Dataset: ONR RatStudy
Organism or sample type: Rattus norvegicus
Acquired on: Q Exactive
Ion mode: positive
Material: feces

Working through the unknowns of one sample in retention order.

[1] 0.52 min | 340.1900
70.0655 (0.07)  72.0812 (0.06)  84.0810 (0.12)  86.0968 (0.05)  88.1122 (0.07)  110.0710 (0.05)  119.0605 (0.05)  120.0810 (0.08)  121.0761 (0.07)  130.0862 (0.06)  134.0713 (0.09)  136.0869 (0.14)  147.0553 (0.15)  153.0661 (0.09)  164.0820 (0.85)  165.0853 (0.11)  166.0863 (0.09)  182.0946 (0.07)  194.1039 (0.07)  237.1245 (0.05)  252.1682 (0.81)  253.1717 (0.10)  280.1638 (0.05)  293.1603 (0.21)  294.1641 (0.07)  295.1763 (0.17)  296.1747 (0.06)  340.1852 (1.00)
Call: Low-mass fragments fit 121.0761 C7H9N2+, 120.0810 C8H10N+, 119.0605 C7H7N2+, 110.0710 C5H8N3+, 88.1122 C5H14N+, 86.0968 C5H12N+, 84.0810 C5H10N+, 72.0812 C4H10N+, 70.0655 C4H8N+.

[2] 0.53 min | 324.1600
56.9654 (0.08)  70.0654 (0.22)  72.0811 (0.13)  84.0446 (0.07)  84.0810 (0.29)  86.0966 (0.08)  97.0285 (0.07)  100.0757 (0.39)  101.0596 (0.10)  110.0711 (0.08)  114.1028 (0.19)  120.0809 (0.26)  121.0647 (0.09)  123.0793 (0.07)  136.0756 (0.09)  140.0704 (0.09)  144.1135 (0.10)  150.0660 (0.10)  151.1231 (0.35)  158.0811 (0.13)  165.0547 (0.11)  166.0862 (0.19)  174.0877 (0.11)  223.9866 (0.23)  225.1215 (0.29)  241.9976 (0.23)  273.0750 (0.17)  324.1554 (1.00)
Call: Low-mass fragments fit 151.1231 C9H15N2+, 120.0809 C8H10N+, 86.0966 C5H12N+, 84.0810 C5H10N+, 84.0446 C4H6NO+, 72.0811 C4H10N+, 70.0654 C4H8N+.

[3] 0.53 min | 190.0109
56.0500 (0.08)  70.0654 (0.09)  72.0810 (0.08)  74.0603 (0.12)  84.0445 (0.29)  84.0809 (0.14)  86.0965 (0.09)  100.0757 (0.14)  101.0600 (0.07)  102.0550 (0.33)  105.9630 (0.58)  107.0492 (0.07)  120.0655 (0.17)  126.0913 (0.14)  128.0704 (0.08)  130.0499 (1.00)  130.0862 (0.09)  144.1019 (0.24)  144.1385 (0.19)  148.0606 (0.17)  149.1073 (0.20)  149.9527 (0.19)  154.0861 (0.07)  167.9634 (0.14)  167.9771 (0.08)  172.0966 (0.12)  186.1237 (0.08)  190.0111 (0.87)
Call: Ion formula C7H5NNaO4+; adduct and structure open. This ion alone may not settle the call. Some main peaks are unassigned, so the spectrum may be mixed.

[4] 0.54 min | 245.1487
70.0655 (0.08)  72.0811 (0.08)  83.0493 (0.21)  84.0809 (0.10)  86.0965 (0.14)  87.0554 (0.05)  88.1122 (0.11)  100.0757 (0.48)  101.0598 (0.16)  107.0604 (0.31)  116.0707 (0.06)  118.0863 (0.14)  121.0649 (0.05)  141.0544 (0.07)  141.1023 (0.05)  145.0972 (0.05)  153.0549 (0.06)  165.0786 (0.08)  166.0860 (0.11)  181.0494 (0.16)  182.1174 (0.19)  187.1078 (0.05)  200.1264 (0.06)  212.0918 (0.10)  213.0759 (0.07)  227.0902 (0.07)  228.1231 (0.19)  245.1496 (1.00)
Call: Ion formula probably C11H21N2O4+.
Peaks:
70.0655 = C4H8N+
72.0811 = C4H10N+
83.0493 = C5H7O+
84.0809 = C5H10N+
86.0965 = C5H12N+
87.0554 = C3H7N2O+
88.1122 = C5H14N+
100.0757 = C5H10NO+
101.0598 = C5H9O2+
107.0604 = C6H7N2+
116.0707 = C5H10NO2+
118.0863 = C5H12NO2+
121.0649 = C8H9O+
141.0544 = C7H9O3+
141.1023 = C7H13N2O+
145.0972 = C6H13N2O2+
153.0549 = C8H9O3+ (loss of C3H12N2O)
165.0786 = C9H11NO2+•
166.0860 = C9H12NO2+ (loss of C2H9NO2)
182.1174 = C10H16NO2+ (loss of CH5NO2)
187.1078 = C8H15N2O3+ (loss of C3H6O)
228.1231 = C11H18NO4+ (loss of NH3)
245.1496 = C11H21N2O4+ (precursor)

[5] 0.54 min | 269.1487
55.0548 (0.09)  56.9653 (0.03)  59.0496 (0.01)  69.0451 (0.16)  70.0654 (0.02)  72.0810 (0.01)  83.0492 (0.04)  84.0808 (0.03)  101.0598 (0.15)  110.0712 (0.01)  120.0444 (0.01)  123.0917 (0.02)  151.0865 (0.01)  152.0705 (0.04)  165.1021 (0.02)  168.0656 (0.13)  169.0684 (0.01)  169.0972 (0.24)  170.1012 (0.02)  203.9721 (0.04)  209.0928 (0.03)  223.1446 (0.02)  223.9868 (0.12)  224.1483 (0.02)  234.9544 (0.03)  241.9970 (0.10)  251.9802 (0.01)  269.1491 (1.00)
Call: Ion formula probably C13H21N2O4+.
Peaks:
55.0548 = C4H7+
59.0496 = C3H7O+
69.0451 = C3H5N2+
70.0654 = C4H8N+
72.0810 = C4H10N+
83.0492 = C5H7O+
84.0808 = C5H10N+
101.0598 = C5H9O2+
120.0444 = C7H6NO+
123.0917 = C7H11N2+
151.0865 = C8H11N2O+
152.0705 = C8H10NO2+
165.1021 = C9H13N2O+
168.0656 = C8H10NO3+
169.0972 = C8H13N2O2+
209.0928 = C10H13N2O3+ (loss of C3H8O)
223.1446 = C12H19N2O2+ (loss of CH2O2)
269.1491 = C13H21N2O4+ (precursor)

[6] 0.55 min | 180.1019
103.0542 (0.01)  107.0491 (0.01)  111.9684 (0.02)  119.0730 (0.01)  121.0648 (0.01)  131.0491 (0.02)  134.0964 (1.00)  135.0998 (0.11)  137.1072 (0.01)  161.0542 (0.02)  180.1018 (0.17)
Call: [M+H]+ of C10H13NO2; best candidate, uncertain: N-Methylphenylalanine, CNC(Cc1ccccc1)C(=O)O. Class: Carboxylic acids and derivatives.
Peaks:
134.0964 = C9H12N+ (loss of CH2O2)
180.1018 = C10H14NO2+ (precursor)
Candidates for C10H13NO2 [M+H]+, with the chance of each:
N-Methylphenylalanine, CNC(Cc1ccccc1)C(=O)O: 64%
something else: 36%

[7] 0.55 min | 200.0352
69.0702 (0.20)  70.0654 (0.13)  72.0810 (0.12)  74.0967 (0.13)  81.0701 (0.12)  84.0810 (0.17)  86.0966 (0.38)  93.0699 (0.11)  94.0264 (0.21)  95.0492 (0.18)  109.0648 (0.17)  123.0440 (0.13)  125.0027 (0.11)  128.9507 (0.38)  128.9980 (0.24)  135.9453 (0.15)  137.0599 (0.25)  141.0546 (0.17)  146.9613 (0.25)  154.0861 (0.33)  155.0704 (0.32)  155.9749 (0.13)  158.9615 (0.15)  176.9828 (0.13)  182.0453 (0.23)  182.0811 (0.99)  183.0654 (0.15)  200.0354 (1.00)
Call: Reads as iron adduct ion (FeC5H12N4O+). A better scan would help confirm this.

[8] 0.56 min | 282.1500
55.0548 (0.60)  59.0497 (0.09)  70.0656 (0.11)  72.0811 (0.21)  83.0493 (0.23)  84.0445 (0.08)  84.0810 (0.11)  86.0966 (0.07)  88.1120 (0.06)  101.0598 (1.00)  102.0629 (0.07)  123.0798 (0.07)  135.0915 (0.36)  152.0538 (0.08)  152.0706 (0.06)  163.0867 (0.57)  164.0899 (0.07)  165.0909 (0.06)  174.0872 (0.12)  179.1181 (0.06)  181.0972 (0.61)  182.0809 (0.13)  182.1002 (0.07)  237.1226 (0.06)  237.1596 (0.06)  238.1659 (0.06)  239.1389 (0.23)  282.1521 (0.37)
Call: Low-mass fragments fit 88.1120 C5H14N+, 86.0966 C5H12N+, 84.0810 C5H10N+, 84.0445 C4H6NO+, 72.0811 C4H10N+, 70.0656 C4H8N+, 59.0497 C3H7O+, 55.0548 C4H7+.

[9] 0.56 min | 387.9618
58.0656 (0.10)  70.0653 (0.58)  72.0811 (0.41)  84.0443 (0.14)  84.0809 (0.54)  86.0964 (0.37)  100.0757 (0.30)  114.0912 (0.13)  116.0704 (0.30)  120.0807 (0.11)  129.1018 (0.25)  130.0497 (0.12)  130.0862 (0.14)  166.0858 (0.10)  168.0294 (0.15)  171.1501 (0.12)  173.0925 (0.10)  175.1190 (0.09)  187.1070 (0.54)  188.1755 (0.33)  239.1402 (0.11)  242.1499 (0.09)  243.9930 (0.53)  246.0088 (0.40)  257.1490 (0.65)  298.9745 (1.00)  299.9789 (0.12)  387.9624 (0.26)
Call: Low-mass fragments fit 171.1501 C9H19N2O+, 130.0497 C5H8NO3+, 120.0807 C8H10N+, 116.0704 C5H10NO2+, 86.0964 C5H12N+, 84.0809 C5H10N+, 84.0443 C4H6NO+, 72.0811 C4H10N+, 70.0653 C4H8N+, 58.0656 C3H8N+.

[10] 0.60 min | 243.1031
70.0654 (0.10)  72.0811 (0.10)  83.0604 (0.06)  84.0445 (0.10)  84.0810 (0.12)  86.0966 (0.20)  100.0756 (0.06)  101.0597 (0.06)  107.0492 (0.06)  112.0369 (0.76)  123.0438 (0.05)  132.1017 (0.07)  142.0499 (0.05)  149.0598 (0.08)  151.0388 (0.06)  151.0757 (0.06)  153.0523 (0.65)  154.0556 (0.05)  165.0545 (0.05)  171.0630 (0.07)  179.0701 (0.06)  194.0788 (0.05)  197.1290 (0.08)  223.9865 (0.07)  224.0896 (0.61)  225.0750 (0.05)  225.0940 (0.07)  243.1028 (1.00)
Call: [M+Na]+ of C9H17NO5, probably pantothenic acid, CC(C)(CO)C(O)C(=O)NCCC(=O)O. The selected precursor is its M+1 isotope peak.

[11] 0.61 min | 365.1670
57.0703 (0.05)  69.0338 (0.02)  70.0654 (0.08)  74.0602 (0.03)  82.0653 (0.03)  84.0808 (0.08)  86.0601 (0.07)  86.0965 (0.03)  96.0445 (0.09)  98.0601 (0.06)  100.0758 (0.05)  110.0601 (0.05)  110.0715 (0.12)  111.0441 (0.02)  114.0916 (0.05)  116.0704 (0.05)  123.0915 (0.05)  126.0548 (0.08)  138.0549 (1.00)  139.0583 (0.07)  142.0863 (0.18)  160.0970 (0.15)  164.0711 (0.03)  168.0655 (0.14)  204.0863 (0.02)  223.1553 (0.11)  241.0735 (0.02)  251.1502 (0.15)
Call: Low-mass fragments fit 123.0915 C7H11N2+, 116.0704 C5H10NO2+, 86.0601 C4H8NO+, 84.0808 C5H10N+, 70.0654 C4H8N+, 57.0703 C4H9+.

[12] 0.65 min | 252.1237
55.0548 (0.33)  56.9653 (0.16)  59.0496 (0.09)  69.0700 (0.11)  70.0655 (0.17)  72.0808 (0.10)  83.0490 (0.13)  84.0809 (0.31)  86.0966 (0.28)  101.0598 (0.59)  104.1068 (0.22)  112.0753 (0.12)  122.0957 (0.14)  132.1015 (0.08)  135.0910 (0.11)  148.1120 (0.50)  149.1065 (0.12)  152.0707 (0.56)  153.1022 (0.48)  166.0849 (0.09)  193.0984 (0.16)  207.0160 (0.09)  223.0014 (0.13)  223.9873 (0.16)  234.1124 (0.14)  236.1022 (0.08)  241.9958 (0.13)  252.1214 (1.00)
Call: Ion formula probably C13H18NO4+.
Peaks:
55.0548 = C4H7+
59.0496 = C3H7O+
69.0700 = C5H9+
70.0655 = C4H8N+
72.0808 = C4H10N+
83.0490 = C5H7O+
84.0809 = C5H10N+
86.0966 = C5H12N+
101.0598 = C5H9O2+
104.1068 = C5H14NO+
112.0753 = C6H10NO+
122.0957 = C8H12N+
132.1015 = C6H14NO2+
148.1120 = C10H14N+
152.0707 = C8H10NO2+
234.1124 = C13H16NO3+ (loss of H2O)
252.1214 = C13H18NO4+ (precursor)

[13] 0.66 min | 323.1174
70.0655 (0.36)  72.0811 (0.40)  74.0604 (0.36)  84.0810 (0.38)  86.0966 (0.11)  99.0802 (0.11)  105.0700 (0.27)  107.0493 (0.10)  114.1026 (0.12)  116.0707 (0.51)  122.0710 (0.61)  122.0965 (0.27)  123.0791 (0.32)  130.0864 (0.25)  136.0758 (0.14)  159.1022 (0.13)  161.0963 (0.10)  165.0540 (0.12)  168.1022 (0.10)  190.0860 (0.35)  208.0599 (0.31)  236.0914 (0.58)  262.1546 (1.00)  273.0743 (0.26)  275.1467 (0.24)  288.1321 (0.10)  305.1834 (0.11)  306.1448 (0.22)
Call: Low-mass fragments fit 159.1022 C8H15O3+, 122.0965 C8H12N+, 122.0710 C6H8N3+, 116.0707 C5H10NO2+, 105.0700 C8H9+, 86.0966 C5H12N+, 84.0810 C5H10N+, 74.0604 C3H8NO+, 72.0811 C4H10N+, 70.0655 C4H8N+.

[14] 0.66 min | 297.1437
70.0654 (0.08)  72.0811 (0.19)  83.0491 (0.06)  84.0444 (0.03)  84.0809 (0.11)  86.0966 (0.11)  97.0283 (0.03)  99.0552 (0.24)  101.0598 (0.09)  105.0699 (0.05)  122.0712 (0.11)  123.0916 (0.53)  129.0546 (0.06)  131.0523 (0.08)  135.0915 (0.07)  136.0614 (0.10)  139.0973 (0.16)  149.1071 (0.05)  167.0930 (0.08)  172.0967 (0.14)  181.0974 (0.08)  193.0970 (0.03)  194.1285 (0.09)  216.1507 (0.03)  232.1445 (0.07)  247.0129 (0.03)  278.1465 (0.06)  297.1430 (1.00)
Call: Mass differences fit C6H10O5 to 135.0915. Low-mass fragments fit 149.1071 C9H13N2+, 139.0973 C6H11N4+, 135.0915 C8H11N2+, 123.0916 C7H11N2+, 105.0699 C8H9+, 99.0552 C4H7N2O+, 86.0966 C5H12N+, 84.0809 C5H10N+, 84.0444 C4H6NO+, 72.0811 C4H10N+, 70.0654 C4H8N+.

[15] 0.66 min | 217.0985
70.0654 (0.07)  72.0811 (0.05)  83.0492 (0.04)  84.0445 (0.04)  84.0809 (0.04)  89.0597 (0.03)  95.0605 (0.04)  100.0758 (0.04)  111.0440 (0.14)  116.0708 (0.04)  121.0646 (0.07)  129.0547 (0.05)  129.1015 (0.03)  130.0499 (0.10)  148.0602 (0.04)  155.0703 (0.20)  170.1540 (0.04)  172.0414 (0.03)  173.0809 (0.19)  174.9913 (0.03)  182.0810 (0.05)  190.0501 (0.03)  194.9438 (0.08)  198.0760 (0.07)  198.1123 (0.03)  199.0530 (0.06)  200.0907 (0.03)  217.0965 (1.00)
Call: Mass differences fit C2H7N to 172.0414. Low-mass fragments fit 95.0605 C5H7N2+, 89.0597 C4H9O2+, 84.0809 C5H10N+, 84.0445 C4H6NO+, 70.0654 C4H8N+.

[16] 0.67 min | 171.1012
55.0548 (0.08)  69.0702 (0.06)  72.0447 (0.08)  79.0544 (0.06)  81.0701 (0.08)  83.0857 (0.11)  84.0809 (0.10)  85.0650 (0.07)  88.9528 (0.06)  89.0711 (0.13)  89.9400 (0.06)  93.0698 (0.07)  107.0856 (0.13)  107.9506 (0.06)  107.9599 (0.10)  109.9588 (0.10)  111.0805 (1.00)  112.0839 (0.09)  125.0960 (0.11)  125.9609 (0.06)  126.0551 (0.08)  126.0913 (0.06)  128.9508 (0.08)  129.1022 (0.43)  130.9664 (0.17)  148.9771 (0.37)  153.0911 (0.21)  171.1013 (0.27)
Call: Mass differences fit H2O to 153.0911, CH2O2 to 125.0960, C2H4O2 to 111.0805, CH2O2 + H2O to 107.0856. Low-mass fragments fit 107.0856 C8H11+, 93.0698 C7H9+, 83.0857 C6H11+, 81.0701 C6H9+, 79.0544 C6H7+, 69.0702 C5H9+, 55.0548 C4H7+.

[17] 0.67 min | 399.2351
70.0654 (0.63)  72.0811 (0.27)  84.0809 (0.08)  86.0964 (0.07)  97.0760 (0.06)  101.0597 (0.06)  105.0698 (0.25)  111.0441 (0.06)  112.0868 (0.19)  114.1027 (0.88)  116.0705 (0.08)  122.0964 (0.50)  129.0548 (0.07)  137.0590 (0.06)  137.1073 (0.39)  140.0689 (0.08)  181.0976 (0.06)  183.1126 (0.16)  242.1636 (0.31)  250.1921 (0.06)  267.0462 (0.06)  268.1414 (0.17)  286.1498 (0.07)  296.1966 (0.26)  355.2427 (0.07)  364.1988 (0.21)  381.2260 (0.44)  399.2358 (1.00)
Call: Tentative formulas, best first: C17H31N6O5+, score 0.37. Mass differences fit H2O to 381.2260, H2O + NH3 to 364.1988. Low-mass fragments fit 137.1073 C8H13N2+, 122.0964 C8H12N+, 116.0705 C5H10NO2+, 105.0698 C8H9+, 97.0760 C5H9N2+, 86.0964 C5H12N+, 84.0809 C5H10N+, 72.0811 C4H10N+, 70.0654 C4H8N+.

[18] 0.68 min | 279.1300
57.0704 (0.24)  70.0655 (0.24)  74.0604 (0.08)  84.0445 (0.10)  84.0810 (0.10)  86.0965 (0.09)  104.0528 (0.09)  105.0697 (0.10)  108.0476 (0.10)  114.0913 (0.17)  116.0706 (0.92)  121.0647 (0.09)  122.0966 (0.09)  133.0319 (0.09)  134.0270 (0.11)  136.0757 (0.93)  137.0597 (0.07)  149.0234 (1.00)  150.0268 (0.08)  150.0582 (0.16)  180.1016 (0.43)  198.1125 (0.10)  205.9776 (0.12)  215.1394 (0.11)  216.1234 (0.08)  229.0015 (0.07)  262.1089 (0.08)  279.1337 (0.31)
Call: Low-mass fragments fit 122.0966 C8H12N+, 116.0706 C5H10NO2+, 105.0697 C8H9+, 86.0965 C5H12N+, 84.0810 C5H10N+, 84.0445 C4H6NO+, 74.0604 C3H8NO+, 70.0655 C4H8N+, 57.0704 C4H9+.

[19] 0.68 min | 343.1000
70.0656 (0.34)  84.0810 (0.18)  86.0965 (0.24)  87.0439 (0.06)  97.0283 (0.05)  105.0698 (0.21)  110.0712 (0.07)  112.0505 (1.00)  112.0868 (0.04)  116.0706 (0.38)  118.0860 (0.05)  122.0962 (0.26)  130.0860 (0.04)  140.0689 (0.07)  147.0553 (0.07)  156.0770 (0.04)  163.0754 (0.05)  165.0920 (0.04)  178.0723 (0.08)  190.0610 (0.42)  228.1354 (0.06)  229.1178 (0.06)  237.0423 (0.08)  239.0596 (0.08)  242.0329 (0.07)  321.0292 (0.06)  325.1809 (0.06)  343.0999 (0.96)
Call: Low-mass fragments fit 122.0962 C8H12N+, 116.0706 C5H10NO2+, 105.0698 C8H9+, 87.0439 C4H7O2+, 86.0965 C5H12N+, 84.0810 C5H10N+, 70.0656 C4H8N+.
